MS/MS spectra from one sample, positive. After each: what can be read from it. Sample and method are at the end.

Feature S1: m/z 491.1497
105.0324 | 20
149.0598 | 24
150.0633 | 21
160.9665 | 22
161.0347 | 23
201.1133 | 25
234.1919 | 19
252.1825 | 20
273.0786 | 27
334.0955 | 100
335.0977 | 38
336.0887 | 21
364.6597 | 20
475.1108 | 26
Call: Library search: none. No formula scored well. Observed at 326 s.

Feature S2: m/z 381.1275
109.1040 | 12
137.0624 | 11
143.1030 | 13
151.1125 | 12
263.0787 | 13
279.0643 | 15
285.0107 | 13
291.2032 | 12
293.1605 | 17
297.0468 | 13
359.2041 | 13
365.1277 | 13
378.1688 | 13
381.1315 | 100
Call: Best ion formula, uncertain: C20H22NaO6+. This ion alone may not settle the call. Observed at 327 s.

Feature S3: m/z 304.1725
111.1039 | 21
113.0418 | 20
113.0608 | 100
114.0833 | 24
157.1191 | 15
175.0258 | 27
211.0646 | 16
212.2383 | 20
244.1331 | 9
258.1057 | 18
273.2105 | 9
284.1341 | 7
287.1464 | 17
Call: Best ion formula, uncertain: C14H26NO6+. This scan alone may not settle the call. (p = 0.72). Observed at 337 s.

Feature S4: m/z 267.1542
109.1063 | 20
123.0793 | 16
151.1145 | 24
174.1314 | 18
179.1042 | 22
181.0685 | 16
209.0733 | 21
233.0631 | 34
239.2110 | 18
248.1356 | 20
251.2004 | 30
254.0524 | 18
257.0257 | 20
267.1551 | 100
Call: Best ion formula, uncertain: C13H24NaO4+. This ion alone may not settle the call. Much of the strong signal is not assigned to this ion. Observed at 338 s.

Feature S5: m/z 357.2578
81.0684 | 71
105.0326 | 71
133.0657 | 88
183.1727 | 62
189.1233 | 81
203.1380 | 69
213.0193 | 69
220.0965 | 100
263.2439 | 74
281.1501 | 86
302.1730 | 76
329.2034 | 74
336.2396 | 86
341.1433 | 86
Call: Best ion formula, uncertain: C18H38NaO5+. This ion alone may not settle the call. Much of the strong signal is not assigned to this ion. Observed at 341 s.

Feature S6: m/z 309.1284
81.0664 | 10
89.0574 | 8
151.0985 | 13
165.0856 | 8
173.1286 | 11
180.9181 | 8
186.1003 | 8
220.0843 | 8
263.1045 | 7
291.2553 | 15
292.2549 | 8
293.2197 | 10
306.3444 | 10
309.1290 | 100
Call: Best ion formula, uncertain: C14H22NaO6+. This ion alone may not settle the call. Observed at 342 s.

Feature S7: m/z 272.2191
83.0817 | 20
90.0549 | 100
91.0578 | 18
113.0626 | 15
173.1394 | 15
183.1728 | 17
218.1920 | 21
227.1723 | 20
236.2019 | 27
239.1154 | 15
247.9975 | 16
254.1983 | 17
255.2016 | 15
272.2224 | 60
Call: Main product ions: 236.2019 C15H26NO+, 90.0549 C3H8NO2+. Best ion formula, uncertain: C15H30NO3+. Class: Carboxylic acids and derivatives. (p = 0.57). Observed at 345 s.

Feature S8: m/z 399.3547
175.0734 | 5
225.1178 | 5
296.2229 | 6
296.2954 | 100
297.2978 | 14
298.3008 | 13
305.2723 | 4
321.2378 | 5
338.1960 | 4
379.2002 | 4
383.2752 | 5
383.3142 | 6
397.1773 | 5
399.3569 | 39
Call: [M+H]+ of C23H46N2O3; probably pendecamaine, CCCCCCCCCCCCCCCC(=O)NCCC[N+](C)(C)CC(=O)[O-] or a near isomer. Class: Carboxylic acids and derivatives. (p = 0.75). Observed at 349 s.
Possible structures for C23H46N2O3 [M+H]+ (probability): 75% pendecamaine, CCCCCCCCCCCCCCCC(=O)NCCC[N+](C)(C)CC(=O)[O-]; 25% something else

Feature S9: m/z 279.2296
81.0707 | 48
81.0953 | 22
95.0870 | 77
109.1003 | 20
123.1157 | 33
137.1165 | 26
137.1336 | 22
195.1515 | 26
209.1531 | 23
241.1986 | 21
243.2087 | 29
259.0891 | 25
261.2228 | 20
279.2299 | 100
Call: Best ion formula, uncertain: C18H31O2+. Class: Fatty Acyls. (p = 0.76). Observed at 355 s.

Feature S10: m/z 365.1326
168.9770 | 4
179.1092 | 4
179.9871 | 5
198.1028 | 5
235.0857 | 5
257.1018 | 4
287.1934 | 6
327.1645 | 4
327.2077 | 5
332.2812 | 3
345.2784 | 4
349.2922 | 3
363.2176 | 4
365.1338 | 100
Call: Best ion formula, uncertain: C20H22NaO5+. This ion alone may not settle the call. Observed at 358 s.

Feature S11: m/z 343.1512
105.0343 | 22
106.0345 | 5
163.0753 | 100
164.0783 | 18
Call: [M+H]+ of C20H22O5; probably Di(propylene glycol) dibenzoate, CC(COCC(C)OC(=O)c1ccccc1)OC(=O)c1ccccc1 or a near isomer. This scan alone may not settle the call. (p = 0.70). Observed at 364 s.
Possible structures for C20H22O5 [M+H]+ (probability): 41% Di(propylene glycol) dibenzoate, CC(COCC(C)OC(=O)c1ccccc1)OC(=O)c1ccccc1; 7% 2-(2-benzoyloxypropoxy)propyl benzoate, CC(COC(=O)c1ccccc1)OCC(C)OC(=O)c1ccccc1; 7% 3-(3-benzoyloxypropoxy)propyl benzoate, O=C(OCCCOCCCOC(=O)c1ccccc1)c1ccccc1; 45% something else

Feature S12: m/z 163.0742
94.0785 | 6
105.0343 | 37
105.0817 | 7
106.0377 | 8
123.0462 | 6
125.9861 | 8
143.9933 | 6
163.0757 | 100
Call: Best ion formula, uncertain: C10H11O2+. (p = 0.64). Observed at 365 s.
Possible structures for C10H10O2 [M+H]+ (probability): 44% Benzoylacetone, CC(=O)CC(=O)c1ccccc1; 5% Allyl benzoate, C=CCOC(=O)c1ccccc1; 51% something else

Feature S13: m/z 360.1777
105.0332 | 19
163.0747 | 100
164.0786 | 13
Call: [M+NH4]+ of C20H22O5; best candidate, uncertain: Di(propylene glycol) dibenzoate, CC(COCC(C)OC(=O)c1ccccc1)OC(=O)c1ccccc1. Class: Benzene and substituted derivatives. (p = 0.61). Observed at 367 s.
Possible structures for C20H22O5 [M+NH4]+ (probability): 61% Di(propylene glycol) dibenzoate, CC(COCC(C)OC(=O)c1ccccc1)OC(=O)c1ccccc1; 14% 2-(2-benzoyloxypropoxy)propyl benzoate, CC(COC(=O)c1ccccc1)OCC(C)OC(=O)c1ccccc1; 6% 2-(1-benzoyloxypropan-2-yloxy)propyl benzoate, CC(COC(=O)c1ccccc1)OC(C)COC(=O)c1ccccc1; 4% 3-(3-benzoyloxypropoxy)propyl benzoate, O=C(OCCCOCCCOC(=O)c1ccccc1)c1ccccc1; 15% something else

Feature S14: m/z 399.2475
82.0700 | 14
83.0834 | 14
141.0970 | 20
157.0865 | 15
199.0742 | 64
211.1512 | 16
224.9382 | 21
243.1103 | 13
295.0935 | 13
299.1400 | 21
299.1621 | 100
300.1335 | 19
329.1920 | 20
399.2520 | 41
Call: [M+H]+ of C18H39O7P; a weak lead is Tri(butoxyethyl)phosphate, CCCCOCCOP(=O)(OCCOCCCC)OCCOCCCC or something close to it. Observed at 368 s.

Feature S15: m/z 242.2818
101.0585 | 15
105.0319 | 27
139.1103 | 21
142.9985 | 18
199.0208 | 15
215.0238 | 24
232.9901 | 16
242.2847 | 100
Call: Best ion formula, uncertain: C16H36N+. This scan alone may not settle the call. Observed at 369 s.

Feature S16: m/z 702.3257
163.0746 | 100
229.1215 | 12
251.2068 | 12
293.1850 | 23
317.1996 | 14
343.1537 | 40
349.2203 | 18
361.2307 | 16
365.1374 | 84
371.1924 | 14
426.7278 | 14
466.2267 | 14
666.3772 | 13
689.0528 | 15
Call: Best ion formula, uncertain: C40H48NO10+. This ion alone may not settle the call. (p = 0.79). Observed at 369 s.

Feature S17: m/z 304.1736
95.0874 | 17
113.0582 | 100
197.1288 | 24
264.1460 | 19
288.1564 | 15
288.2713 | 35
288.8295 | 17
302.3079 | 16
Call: Likely formula C14H22O6 ([M+NH4]+, ion C14H26NO6+). This scan alone may not settle the call. (p = 0.87). Observed at 372 s.
Possible structures for C14H22O6 [M+NH4]+ (probability): 40% C=C(C)C(=O)OCCOCCOCCOC(=O)C(=C)C; 3% CC=CC(=O)OCCOCCOCCOC(=O)C=CC; 57% something else

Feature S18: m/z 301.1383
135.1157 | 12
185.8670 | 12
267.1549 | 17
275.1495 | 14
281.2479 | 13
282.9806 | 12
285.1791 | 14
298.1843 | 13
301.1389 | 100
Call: Best ion formula, uncertain: C16H22NaO4+. This scan alone may not settle the call. Observed at 376 s.

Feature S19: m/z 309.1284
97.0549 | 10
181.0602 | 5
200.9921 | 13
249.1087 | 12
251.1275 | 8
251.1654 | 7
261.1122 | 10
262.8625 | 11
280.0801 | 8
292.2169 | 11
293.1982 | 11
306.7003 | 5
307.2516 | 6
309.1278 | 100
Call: Best ion formula, uncertain: C14H22NaO6+. This ion alone may not settle the call. Observed at 379 s.

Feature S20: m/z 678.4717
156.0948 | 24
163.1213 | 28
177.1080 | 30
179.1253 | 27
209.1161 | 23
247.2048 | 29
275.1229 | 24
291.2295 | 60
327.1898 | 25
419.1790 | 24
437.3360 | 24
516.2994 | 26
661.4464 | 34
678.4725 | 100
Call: A weak lead: PC 27:1;O, C35H68NO9P, [M+H]+. This spectrum alone may not be enough to confirm it. (p = 0.51). Observed at 383 s.

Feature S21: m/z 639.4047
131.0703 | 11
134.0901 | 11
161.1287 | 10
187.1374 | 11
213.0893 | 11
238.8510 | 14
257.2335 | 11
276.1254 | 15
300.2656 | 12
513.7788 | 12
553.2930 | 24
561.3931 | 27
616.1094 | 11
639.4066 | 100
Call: Best ion formula, uncertain: C33H60NaO10+. This ion alone may not settle the call. Observed at 386 s.

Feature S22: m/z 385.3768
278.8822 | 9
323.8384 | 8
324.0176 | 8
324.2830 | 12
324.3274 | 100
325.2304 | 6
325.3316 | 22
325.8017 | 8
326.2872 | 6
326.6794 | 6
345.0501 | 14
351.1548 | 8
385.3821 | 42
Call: Likely formula C23H48N2O2 ([M+H]+, ion C23H49N2O2+). This scan alone may not settle the call. (p = 0.75). Observed at 386 s.
Possible structures for C23H48N2O2 [M+H]+ (probability): 47% N,N-dimethyl-3-(octadecanoylamino)propan-1-amine oxide, CCCCCCCCCCCCCCCCCC(=O)NCCC[N+](C)(C)[O-]; 4% CC(C)CCCCCCCCCCCCCCC(=O)NCCC[N+](C)(C)[O-]; 49% something else

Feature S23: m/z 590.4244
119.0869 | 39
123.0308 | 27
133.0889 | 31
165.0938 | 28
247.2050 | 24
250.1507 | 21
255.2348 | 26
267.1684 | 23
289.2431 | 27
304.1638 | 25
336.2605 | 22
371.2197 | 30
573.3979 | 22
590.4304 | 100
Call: Best ion formula, uncertain: C31H60NO9+. This scan alone may not settle the call. (p = 0.73). Observed at 386 s.

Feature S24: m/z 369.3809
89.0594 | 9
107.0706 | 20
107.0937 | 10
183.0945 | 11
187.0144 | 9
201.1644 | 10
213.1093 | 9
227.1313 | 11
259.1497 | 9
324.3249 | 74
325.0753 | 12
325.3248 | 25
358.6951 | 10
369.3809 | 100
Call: Composition C23H49N2O+; not identified further. This scan alone may not settle the call. Observed at 393 s.

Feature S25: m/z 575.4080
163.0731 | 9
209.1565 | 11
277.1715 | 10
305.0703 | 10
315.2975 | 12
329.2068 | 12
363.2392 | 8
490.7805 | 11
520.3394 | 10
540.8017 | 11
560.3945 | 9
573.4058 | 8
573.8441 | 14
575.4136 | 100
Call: Best ion formula, uncertain: C29H60NaO9+. This ion alone may not settle the call. Observed at 394 s.

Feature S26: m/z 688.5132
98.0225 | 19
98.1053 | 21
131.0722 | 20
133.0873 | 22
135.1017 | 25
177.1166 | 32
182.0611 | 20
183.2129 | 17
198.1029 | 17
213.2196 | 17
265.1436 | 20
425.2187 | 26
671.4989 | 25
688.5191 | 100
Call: Best ion formula, uncertain: C34H74NO12+. This scan alone may not settle the call. (p = 0.70). Observed at 394 s.

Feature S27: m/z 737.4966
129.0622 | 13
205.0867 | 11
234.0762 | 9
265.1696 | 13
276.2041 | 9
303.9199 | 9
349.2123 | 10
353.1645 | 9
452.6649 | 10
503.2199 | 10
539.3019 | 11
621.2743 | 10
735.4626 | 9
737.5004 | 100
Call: Best ion formula, uncertain: C36H74NaO13+. This ion alone may not settle the call. Observed at 394 s.

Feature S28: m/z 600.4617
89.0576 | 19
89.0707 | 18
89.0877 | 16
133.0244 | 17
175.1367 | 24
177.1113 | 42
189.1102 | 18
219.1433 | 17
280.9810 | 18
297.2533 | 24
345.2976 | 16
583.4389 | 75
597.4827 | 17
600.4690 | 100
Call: Composition C30H66NO10+; not identified further. This scan alone may not settle the call. Observed at 396 s.

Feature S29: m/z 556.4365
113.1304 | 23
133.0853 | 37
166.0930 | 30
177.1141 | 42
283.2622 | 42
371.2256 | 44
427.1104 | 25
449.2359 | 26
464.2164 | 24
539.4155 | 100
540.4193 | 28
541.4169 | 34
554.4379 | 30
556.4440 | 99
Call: Best ion formula, uncertain: C28H62NO9+. This scan alone may not settle the call. Observed at 396 s.

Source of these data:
Organism: Homo sapiens
Acquired on: maXis
Method: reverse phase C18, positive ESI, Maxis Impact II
Clinical group: healthy
Material: skin swab, lower back
Time: Week 3
Data set: Lululemon clothes study
Tags: clothes, beauty
Repository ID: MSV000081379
